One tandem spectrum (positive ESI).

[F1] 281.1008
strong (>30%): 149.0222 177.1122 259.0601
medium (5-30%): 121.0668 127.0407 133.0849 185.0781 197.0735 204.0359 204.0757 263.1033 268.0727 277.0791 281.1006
Ion formula probably C14H17O6+. This scan alone may not settle the call. Some main peaks are unassigned, so the spectrum may be mixed. tR 2.7 min.

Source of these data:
Listed for the study as a whole: Homo sapiens, environmental samples
Mass spectrometer: maXis
Study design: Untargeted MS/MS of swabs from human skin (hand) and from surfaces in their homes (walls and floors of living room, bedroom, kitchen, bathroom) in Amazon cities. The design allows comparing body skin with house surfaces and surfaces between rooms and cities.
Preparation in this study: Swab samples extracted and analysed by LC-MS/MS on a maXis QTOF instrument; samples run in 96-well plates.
Run details: material: house wall surface
Study: Amazon skin and environmental samples
MassIVE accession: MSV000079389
